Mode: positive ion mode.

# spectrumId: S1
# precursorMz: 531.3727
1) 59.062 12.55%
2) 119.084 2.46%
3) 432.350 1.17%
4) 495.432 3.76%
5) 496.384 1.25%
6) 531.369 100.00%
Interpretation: Ion formula probably C31H52N2O3P+. This ion alone may not settle the call. Retention time: 4.6 min.

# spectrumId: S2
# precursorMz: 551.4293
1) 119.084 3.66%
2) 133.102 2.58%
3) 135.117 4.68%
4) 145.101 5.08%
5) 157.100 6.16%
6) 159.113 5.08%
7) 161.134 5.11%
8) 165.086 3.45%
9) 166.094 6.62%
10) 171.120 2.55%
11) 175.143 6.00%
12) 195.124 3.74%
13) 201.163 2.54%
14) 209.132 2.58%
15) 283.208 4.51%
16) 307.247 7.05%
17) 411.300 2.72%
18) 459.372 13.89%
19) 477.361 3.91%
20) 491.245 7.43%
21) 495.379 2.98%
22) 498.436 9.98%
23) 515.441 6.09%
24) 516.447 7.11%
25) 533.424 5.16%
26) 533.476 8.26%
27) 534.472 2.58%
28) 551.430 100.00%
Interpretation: Small ions: 145.101 C11H13+, 135.117 C10H15+, 133.102 C10H13+. Retention time: 4.6 min.

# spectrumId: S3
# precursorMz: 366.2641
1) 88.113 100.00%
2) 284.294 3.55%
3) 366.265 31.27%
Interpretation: Formula candidates: C21H36NO4+ (66% of fragment height). Small ions: 88.113 C5H14N+. Retention time: 5.1 min.

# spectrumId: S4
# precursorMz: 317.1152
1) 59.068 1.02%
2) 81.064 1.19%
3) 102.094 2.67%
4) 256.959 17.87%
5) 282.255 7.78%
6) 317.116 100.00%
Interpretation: Ion formula probably C16H22KO4+. This ion alone may not settle the call. Retention time: 5.1 min.

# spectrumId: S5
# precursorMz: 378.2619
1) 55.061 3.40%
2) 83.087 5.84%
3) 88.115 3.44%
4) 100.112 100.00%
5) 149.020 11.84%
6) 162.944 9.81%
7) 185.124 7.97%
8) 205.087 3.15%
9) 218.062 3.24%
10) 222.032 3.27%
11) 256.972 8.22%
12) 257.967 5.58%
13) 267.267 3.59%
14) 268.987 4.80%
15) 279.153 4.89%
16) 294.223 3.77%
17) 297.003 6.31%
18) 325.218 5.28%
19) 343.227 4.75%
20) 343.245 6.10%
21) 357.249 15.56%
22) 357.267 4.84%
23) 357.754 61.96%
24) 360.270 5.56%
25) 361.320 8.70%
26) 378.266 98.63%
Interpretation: Likely formula C22H35NO4 ([M+H]+, ion C22H36NO4+). Class: Benzene and substituted derivatives. Confidence 0.86. Retention time: 5.2 min.
Structure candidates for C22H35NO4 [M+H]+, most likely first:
- CCCCCCCCOC(=O)c1ccccc1C(=O)OCCN(CC)CC 0.17
- not listed 0.83
Annotated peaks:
- 100.112 C6H14N+
- 325.218 C22H29O2+ (2 H2O + NH3 lost)
- 343.227 C22H31O3+ (H2O + NH3 lost)
- 378.266 precursor

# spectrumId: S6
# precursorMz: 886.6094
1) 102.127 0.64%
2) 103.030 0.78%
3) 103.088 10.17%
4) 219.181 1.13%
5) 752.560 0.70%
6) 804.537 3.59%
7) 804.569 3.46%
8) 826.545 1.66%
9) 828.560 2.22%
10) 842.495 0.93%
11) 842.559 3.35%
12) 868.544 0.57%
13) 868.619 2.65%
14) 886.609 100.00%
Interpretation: Small ions: 103.088 C4H11N2O+, 102.127 C6H16N+. Retention time: 5.7 min.

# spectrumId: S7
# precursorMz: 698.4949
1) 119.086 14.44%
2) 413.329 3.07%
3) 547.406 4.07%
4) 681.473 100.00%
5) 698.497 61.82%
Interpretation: Ion formula probably C42H68NO7+. Confidence 0.58. Retention time: 6.1 min.
Structure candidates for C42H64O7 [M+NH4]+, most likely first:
- CCCCCCCCCCCCCCCCCC(=O)OCC(O)C1OC(c2ccc(C)c(C)c2)OC2COC(c3ccc(C)c(C)c3)OC21 0.14
- not listed 0.86
Annotated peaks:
- 119.086 C9H11+
- 681.473 C42H65O7+ (NH3 lost)
- 698.497 precursor

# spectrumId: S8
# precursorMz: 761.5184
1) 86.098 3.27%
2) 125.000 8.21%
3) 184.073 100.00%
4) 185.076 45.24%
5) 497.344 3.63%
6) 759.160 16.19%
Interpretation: Probably SM 38:8;O3, C43H73N2O7P, as [M+H]+. Confidence 0.75. Retention time: 6.8 min.
Annotated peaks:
- 125.000 C2H6O4P+
- 184.073 C5H15NO4P+

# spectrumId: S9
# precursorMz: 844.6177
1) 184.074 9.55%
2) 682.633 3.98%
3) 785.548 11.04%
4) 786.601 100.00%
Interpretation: Ion formula probably C48H88NNaO7P+. Retention time: 7.5 min.

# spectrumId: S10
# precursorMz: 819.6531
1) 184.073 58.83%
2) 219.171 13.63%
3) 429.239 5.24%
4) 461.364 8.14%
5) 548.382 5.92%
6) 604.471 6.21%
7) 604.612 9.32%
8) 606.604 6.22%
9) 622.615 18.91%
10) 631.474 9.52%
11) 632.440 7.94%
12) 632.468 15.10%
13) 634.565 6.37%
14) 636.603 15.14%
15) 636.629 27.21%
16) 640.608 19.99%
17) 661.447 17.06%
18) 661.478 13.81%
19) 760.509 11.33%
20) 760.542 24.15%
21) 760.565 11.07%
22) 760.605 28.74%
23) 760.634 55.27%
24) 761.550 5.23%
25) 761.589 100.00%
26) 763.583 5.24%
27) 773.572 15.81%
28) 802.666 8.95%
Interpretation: Ion formula probably C45H92N2O8P+. This ion alone may not settle the call. Confidence 0.55. Retention time: 7.6 min.
Annotated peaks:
- 184.073 C5H15NO4P+
- 219.171 C10H23N2O3+
- 604.471 C33H67NO6P+
- 622.615 C40H80NO3+ (C5H12NO5P lost)
- 631.474 C35H68O7P+ (C10H24N2O lost)
- 632.468 C34H67NO7P+ (C11H25NO lost)
- 636.629 C41H82NO3+ (C4H10NO5P lost)
- 661.478 C36H70O8P+ (C9H22N2 lost)

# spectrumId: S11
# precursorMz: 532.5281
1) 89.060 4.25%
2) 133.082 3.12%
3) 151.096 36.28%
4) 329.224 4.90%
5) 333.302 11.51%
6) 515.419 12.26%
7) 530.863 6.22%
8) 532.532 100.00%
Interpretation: Likely formula C32H66O4 ([M+NH4]+, ion C32H70NO4+). Confidence 0.72. Retention time: 7.7 min.
Structure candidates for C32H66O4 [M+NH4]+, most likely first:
- 2-[2-(2-hexacosoxyethoxy)ethoxy]ethanol, CCCCCCCCCCCCCCCCCCCCCCCCCCOCCOCCOCCO 0.37
- 1-[2-[2-(2-tridecoxyethoxy)ethoxy]ethoxy]tridecane, CCCCCCCCCCCCCOCCOCCOCCOCCCCCCCCCCCCC 0.12
- not listed 0.51
Annotated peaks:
- 151.096 C6H15O4+
- 333.302 C19H41O4+ (C13H29N lost)
- 532.532 precursor

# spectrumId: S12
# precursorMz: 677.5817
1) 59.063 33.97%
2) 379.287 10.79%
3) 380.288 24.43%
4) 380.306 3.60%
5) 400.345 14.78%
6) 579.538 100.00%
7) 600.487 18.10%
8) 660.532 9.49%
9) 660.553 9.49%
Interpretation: Ion formula probably C41H77N2O5+. This ion alone may not settle the call. Confidence 0.72. Retention time: 7.7 min.
Annotated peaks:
- 379.287 C23H39O4+
- 400.345 C26H44N2O+•
- 660.553 C41H74NO5+ (NH3 lost)

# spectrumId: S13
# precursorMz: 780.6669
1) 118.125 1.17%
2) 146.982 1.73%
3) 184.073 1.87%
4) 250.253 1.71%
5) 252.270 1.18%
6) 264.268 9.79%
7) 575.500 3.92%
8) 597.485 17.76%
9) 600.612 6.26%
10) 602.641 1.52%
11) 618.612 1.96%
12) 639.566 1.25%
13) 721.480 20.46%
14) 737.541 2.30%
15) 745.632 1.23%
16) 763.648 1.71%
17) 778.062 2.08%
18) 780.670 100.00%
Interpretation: Ion formula probably C47H90NO7+. Retention time: 8.1 min.

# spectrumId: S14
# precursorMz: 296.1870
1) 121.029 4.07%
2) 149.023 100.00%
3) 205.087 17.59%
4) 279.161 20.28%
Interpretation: Likely Dibutyl phthalate, CCCCOC(=O)c1ccccc1C(=O)OCCCC or a close isomer (C16H22O4, [M+NH4]+). Class: Benzene and substituted derivatives. Confidence 0.90. Retention time: 8.2 min.
Structure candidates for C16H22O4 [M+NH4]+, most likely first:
- Dibutyl phthalate, CCCCOC(=O)c1ccccc1C(=O)OCCCC 0.45
- Diisobutyl phthalate, CC(C)COC(=O)c1ccccc1C(=O)OCC(C)C 0.03
- not listed 0.52
Annotated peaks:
- 121.029 C7H5O2+ (C9H21NO2 lost)
- 149.023 C8H5O3+ (C8H21NO lost)

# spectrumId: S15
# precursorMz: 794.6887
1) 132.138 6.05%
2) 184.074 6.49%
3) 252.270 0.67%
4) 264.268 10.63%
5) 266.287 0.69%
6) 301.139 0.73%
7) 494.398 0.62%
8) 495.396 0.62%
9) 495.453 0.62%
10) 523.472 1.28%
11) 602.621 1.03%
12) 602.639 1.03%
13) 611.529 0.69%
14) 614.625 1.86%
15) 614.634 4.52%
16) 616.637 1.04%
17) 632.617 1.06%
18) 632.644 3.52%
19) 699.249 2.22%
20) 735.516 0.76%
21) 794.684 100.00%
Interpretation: Losses from the precursor: C6H12O6 to 614.625. Small ions: 132.138 C7H18NO+. Retention time: 8.4 min.

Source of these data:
Organism or sample type: Homo sapiens
Material: plasma
Method: reversed-phase LC-MS positive mode QTOF
Clinical group: diabetic
Neuropathy: absent
Project: Metabolomics Workbench ST000743 - GNPS - Metabolomics of bariatric weight loss
MassIVE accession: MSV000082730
